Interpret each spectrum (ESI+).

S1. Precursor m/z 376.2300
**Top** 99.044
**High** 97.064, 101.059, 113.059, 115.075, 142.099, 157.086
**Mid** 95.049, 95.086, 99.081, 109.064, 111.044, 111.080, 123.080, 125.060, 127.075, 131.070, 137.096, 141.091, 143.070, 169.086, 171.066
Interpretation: Tentative formulas, best first: C16H35NNaO7+ (100% of fragment height); C18H34NO7+ (96% of fragment height). The first would be C16H35NO7 as [M+Na]+. Assuming C16H35NNaO7+: assigned ions: 157.086 C8H13O3+, 115.075 C6H11O2+, 99.044 C5H7O2+, 97.064 C6H9O+. It comes off at 231 s.

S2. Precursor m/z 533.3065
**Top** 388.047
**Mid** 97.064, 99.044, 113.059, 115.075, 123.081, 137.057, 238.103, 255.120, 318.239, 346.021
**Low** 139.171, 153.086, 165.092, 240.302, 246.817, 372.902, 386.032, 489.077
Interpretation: Fragments with one fitting formula: 123.081 C8H11O+, 115.075 C6H11O2+, 97.064 C6H9O+. It comes off at 230 s.

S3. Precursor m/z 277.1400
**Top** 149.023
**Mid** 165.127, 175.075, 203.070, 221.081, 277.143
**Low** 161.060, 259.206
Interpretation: Main product ions: 203.070 C12H11O3+, 175.075 C11H11O2+, 149.023 C8H5O3+. Tentative composition C16H21O4+. Confidence 0.75. It comes off at 232 s.

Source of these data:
Organism: Homo sapiens
Instrument: LTQ Velos ETD
Method: LC-MS/MS lipidomics positive mode
Clinical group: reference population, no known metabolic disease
Material: blood plasma
Study: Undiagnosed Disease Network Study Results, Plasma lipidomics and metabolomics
